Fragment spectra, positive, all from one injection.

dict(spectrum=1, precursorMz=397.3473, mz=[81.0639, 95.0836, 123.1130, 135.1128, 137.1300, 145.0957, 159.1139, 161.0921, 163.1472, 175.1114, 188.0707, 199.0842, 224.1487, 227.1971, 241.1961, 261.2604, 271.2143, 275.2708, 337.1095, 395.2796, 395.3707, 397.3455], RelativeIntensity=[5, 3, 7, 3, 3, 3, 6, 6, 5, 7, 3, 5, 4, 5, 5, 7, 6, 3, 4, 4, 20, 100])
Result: Ion formula C28H45O+; adduct and structure open. A better scan would help confirm this. Retention 6.8 min.

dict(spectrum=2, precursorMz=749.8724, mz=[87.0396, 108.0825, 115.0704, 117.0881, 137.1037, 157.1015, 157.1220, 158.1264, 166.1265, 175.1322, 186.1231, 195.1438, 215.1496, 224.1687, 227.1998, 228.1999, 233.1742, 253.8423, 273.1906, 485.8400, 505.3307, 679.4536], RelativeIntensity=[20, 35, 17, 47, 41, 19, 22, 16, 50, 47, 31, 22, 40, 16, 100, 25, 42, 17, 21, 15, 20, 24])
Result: Small ions: 158.1264 C7H16N3O+. Retention 6.8 min.

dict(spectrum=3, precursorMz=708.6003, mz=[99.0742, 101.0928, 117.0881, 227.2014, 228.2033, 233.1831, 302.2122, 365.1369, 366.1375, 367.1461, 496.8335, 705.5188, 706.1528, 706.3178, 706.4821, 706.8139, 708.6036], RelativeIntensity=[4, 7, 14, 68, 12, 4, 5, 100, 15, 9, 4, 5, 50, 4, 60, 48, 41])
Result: Tentative composition C39H82NO9+. Retention 6.8 min.

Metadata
Organism: Homo sapiens
MS platform: maXis
Clinical group: healthy
Material: skin
Title: DrugMetabolism
Accession: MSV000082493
